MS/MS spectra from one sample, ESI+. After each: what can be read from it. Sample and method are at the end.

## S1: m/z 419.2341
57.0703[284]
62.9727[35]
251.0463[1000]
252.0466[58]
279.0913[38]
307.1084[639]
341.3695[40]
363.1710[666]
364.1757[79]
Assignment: Tentatively CC(C)(C)c1ccc(OP(=O)(O)Oc2ccccc2C(C)(C)C)c(C(C)(C)C)c1 or a related isomer (C24H35O4P, [M+H]+). RT = 5.0 min.
Possible structures for C24H35O4P [M+H]+ (probability): CC(C)(C)c1ccc(OP(=O)(O)Oc2ccccc2C(C)(C)C)c(C(C)(C)C)c1, p=22%; CC(C)(C)c1ccc(OP(=O)(O)Oc2ccc(C(C)(C)C)cc2C(C)(C)C)cc1 (in silico), p=5%; not listed, p=73%
Peaks: 363.1710: C20H28O4P+ (C4H8 lost); 307.1084: C16H20O4P+ (C8H16 lost); 251.0463: C12H12O4P+ (C12H24 lost); 57.0703: C4H9+

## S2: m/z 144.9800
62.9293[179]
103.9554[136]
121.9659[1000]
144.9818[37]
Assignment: Reads as inorganic or metal-containing ion. This scan alone may not settle the call. RT = 5.5 min

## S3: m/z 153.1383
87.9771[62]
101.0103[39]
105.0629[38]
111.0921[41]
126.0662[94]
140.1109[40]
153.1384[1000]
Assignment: Ion formula C9H17N2+; adduct and structure open. Another ion of the same compound would help confirm this. RT = 4.9 min

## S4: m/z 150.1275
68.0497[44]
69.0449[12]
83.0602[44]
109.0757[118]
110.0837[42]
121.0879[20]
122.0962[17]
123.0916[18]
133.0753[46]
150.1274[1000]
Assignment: Ion formula C10H16N+; adduct and structure open. RT = 5.5 min

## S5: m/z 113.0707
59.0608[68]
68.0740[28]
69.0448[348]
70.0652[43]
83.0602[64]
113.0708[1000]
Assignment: [M+H]+ of C5H8N2O; best candidate, uncertain: OCCn1ccnc1. RT = 5.5 min.
Possible structures for C5H8N2O [M+H]+ (probability): OCCn1ccnc1, p=57%; not listed, p=43%
Peaks: 113.0708: C5H9N2O+ (precursor); 83.0602: C4H7N2+ (CH2O lost); 70.0652: C4H8N+ (HNCO lost); 69.0448: C3H5N2+ (C2H4O lost); 59.0608: C2H7N2+ (C3H2O lost)

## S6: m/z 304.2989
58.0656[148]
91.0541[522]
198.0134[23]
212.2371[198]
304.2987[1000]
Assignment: Tentatively Benzododecinium, CCCCCCCCCCCC[N+](C)(C)Cc1ccccc1 or a related isomer (C21H38N, [M]+). RT = 5.4 min.
Possible structures for C21H38N [M]+ (probability): Benzododecinium, CCCCCCCCCCCC[N+](C)(C)Cc1ccccc1, p=60%; not listed, p=40%
Peaks: 304.2987: C21H38N+ (precursor); 212.2371: C14H30N+ (C7H8 lost); 91.0541: C7H7+; 58.0656: C3H8N+

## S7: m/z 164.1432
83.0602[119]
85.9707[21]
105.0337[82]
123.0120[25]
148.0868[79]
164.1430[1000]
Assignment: Tentative composition C11H18N+. RT = 5.0 min

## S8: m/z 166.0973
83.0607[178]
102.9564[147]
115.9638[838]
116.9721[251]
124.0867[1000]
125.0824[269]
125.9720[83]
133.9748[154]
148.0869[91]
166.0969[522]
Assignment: C8H12N3O+; most likely C8H11N3O as [M+H]+. No structure assigned. This scan alone may not settle the call. RT = 5.2 min.
Possible structures for C8H11N3O [M+H]+ (probability): N-(4,6-dimethylpyrimidin-2-yl)acetamide, CC(=O)Nc1nc(C)cc(C)n1, p=6%; N-(2,6-dimethylpyrimidin-4-yl)acetamide, CC(=O)Nc1cc(C)nc(C)n1 (in silico), p=3%; 1-(4,6-dimethyl-1,3,5-triazin-2-yl)propan-2-one, CC(=O)Cc1nc(C)nc(C)n1, p=3%; not listed, p=88%
Peaks: 166.0969: C8H12N3O+ (precursor); 148.0869: C8H10N3+ (H2O lost); 124.0867: C6H10N3+ (C2H2O lost); 83.0607: C4H7N2+ (C4H5NO lost)

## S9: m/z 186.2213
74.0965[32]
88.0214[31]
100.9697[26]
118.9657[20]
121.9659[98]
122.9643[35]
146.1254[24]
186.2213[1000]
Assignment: Tentative composition C12H28N+. RT = 5.6 min

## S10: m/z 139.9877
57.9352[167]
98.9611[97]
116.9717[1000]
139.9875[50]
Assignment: Reads as inorganic or metal-containing ion. RT = 5.1 min

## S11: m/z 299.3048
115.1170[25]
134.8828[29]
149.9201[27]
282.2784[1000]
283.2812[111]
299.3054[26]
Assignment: [M+H]+ of C18H38N2O; probably N-(4-aminobutyl)tetradecanamide, CCCCCCCCCCCCCC(=O)NCCCCN or a near isomer. RT = 5.0 min.
Possible structures for C18H38N2O [M+H]+ (probability): N-(4-aminobutyl)tetradecanamide, CCCCCCCCCCCCCC(=O)NCCCCN, p=40%; N-(2-aminoethyl)hexadecanamide, CCCCCCCCCCCCCCCC(=O)NCCN, p=5%; not listed, p=55%
Peaks: 299.3054: C18H39N2O+ (precursor); 282.2784: C18H36NO+ (NH3 lost)

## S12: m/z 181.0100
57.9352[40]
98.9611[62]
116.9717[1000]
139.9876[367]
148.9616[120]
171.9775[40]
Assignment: Reads as inorganic or metal-containing ion. RT = 5.3 min

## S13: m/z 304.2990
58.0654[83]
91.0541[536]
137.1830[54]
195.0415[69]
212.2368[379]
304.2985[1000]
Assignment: Tentatively Benzododecinium, CCCCCCCCCCCC[N+](C)(C)Cc1ccccc1 or a related isomer (C21H38N, [M]+). RT = 5.0 min.
Possible structures for C21H38N [M]+ (probability): Benzododecinium, CCCCCCCCCCCC[N+](C)(C)Cc1ccccc1, p=59%; not listed, p=41%
Peaks: 304.2985: C21H38N+ (precursor); 212.2368: C14H30N+ (C7H8 lost); 91.0541: C7H7+; 58.0654: C3H8N+

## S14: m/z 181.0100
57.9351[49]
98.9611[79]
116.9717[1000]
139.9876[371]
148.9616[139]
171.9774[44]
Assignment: Reads as inorganic or metal-containing ion. RT = 5.0 min

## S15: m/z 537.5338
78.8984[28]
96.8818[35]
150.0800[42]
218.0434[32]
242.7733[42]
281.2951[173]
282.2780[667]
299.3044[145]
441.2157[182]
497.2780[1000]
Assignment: Ion formula C34H69N2O2+; adduct and structure open. This scan alone may not settle the call. Much of the strong signal is not assigned to this ion. RT = 4.9 min

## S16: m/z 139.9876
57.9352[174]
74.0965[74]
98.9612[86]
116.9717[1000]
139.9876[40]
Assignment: Reads as inorganic or metal-containing ion. RT = 5.6 min

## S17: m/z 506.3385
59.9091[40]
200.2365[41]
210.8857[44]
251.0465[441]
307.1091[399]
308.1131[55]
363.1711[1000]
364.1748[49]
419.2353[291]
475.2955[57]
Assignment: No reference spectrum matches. Formula candidates: C29H49NO4P+ (score 0.79, explains 73%). If right, neutral C29H48NO4P, [M+H]+. If C29H49NO4P+: fragments: 475.2955 C28H44O4P+, 419.2353 C24H36O4P+, 363.1711 C20H28O4P+, 307.1091 C16H20O4P+, 251.0465 C12H12O4P+, 200.2365 C13H30N+. RT = 4.9 min

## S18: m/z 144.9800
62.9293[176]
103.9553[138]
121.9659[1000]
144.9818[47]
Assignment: Reads as inorganic or metal-containing ion. This scan alone may not settle the call. RT = 5.7 min

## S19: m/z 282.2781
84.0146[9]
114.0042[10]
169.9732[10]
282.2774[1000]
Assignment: Tentative composition C18H36NO+. RT = 5.4 min

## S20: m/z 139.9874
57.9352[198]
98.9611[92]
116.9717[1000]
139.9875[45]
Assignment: Reads as inorganic or metal-containing ion. RT = 5.2 min

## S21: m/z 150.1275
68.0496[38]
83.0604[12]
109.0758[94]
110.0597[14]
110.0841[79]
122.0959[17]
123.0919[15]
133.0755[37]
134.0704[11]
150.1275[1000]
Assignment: Ion formula C10H16N+; adduct and structure open. RT = 5.6 min

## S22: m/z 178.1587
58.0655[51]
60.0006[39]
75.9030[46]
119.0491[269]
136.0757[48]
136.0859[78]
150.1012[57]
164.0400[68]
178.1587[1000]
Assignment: Tentative composition C12H20N+. This scan alone may not settle the call. RT = 5.6 min

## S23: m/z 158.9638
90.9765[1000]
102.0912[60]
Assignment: Reads as inorganic or metal-containing ion. This scan alone may not settle the call. RT = 5.7 min

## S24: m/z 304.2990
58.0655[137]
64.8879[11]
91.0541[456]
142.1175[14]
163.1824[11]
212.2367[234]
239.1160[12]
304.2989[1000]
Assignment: Tentatively Benzododecinium, CCCCCCCCCCCC[N+](C)(C)Cc1ccccc1 or a related isomer (C21H38N, [M]+). RT = 5.5 min.
Possible structures for C21H38N [M]+ (probability): Benzododecinium, CCCCCCCCCCCC[N+](C)(C)Cc1ccccc1, p=60%; not listed, p=40%
Peaks: 304.2989: C21H38N+ (precursor); 212.2367: C14H30N+ (C7H8 lost); 91.0541: C7H7+; 58.0655: C3H8N+

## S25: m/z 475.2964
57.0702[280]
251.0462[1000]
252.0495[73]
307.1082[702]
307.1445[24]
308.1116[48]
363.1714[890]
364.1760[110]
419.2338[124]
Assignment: C28H44O4P+; most likely C28H43O4P as [M+H]+. No structure assigned. RT = 4.9 min.
Possible structures for C28H43O4P [M+H]+ (probability): bis(2,4-ditert-butylphenyl) hydrogen phosphate, CC(C)(C)c1ccc(OP(=O)(O)Oc2ccc(C(C)(C)C)cc2C(C)(C)C)c(C(C)(C)C)c1, p=30%; bis(2,6-ditert-butylphenyl) hydrogen phosphate, CC(C)(C)c1cccc(C(C)(C)C)c1OP(=O)(O)Oc1c(C(C)(C)C)cccc1C(C)(C)C, p=7%; CC(C)(C)CC(C)(C)c1ccc(OP(=O)(O)Oc2ccc(C(C)(C)CC(C)(C)C)cc2)cc1, p=4%; bis(3,5-ditert-butylphenyl) hydrogen phosphate, CC(C)(C)c1cc(OP(=O)(O)Oc2cc(C(C)(C)C)cc(C(C)(C)C)c2)cc(C(C)(C)C)c1, p=3%; not listed, p=56%
Peaks: 419.2338: C24H36O4P+ (C4H8 lost); 363.1714: C20H28O4P+ (C8H16 lost); 307.1082: C16H20O4P+ (C12H24 lost); 251.0462: C12H12O4P+; 57.0702: C4H9+

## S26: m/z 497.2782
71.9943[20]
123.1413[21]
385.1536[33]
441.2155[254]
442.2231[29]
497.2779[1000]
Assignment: C28H43NaO4P+; most likely C28H43O4P as [M+Na]+. No structure assigned. Another ion of the same compound would help confirm this. RT = 4.9 min.
Peaks: 497.2779: C28H43NaO4P+ (precursor); 442.2231: C24H36NaO4P+•; 441.2155: C24H35NaO4P+ (C4H8 lost); 385.1536: C20H27NaO4P+ (C8H16 lost)

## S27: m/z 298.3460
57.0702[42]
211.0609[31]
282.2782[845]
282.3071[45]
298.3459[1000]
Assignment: Tentative composition C20H44N+. RT = 5.0 min

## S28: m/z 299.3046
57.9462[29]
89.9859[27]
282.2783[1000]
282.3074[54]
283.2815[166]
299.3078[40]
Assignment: [M+H]+ of C18H38N2O; probably N-(4-aminobutyl)tetradecanamide, CCCCCCCCCCCCCC(=O)NCCCCN or a near isomer. RT = 4.8 min.
Possible structures for C18H38N2O [M+H]+ (probability): N-(4-aminobutyl)tetradecanamide, CCCCCCCCCCCCCC(=O)NCCCCN, p=30%; N-(2-aminoethyl)hexadecanamide, CCCCCCCCCCCCCCCC(=O)NCCN, p=6%; not listed, p=64%
Peaks: 299.3078: C18H39N2O+ (precursor); 282.2783: C18H36NO+ (NH3 lost)

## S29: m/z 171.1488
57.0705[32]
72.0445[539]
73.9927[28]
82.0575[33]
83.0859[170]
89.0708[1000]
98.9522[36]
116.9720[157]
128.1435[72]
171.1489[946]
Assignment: [M+H]+ of C9H18N2O; best candidate, uncertain: 3-Cyclohexyl-1,1-dimethylurea, CN(C)C(=O)NC1CCCCC1. RT = 5.4 min.
Possible structures for C9H18N2O [M+H]+ (probability): 3-Cyclohexyl-1,1-dimethylurea, CN(C)C(=O)NC1CCCCC1, p=52%; not listed, p=48%
Peaks: 171.1489: C9H19N2O+ (precursor); 128.1435: C8H18N+ (HNCO lost); 89.0708: C3H9N2O+ (C6H10 lost); 83.0859: C6H11+ (C3H8N2O lost); 72.0445: C3H6NO+ (C6H13N lost)

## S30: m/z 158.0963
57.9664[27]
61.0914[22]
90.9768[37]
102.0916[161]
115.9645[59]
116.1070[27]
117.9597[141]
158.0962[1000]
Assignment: Reads as inorganic or metal-containing ion. This scan alone may not settle the call. RT = 4.9 min

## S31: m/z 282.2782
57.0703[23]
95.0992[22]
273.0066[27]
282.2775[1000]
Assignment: Tentative composition C18H36NO+. RT = 5.6 min

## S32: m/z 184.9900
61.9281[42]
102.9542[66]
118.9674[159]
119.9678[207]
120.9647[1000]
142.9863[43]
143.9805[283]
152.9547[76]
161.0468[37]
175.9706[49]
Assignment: Reads as inorganic or metal-containing ion. RT = 4.9 min

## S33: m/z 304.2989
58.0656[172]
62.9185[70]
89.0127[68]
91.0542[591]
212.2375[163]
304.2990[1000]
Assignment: Tentatively Benzododecinium, CCCCCCCCCCCC[N+](C)(C)Cc1ccccc1 or a related isomer (C21H38N, [M]+). Class: Benzene and substituted derivatives. RT = 4.8 min.
Possible structures for C21H38N [M]+ (probability): Benzododecinium, CCCCCCCCCCCC[N+](C)(C)Cc1ccccc1, p=60%; not listed, p=40%
Peaks: 304.2990: C21H38N+ (precursor); 212.2375: C14H30N+ (C7H8 lost); 91.0542: C7H7+; 58.0656: C3H8N+

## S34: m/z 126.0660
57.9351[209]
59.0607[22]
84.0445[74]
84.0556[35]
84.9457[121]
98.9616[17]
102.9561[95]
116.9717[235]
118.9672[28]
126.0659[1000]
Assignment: Tentative composition C5H8N3O+. RT = 4.8 min

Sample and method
Mass spectrometer: Q Exactive
Run type: blank
Method: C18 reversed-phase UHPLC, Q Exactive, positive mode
Project: SEED - Rat Cecum
Keywords: SEED, CMI, rat, cecum
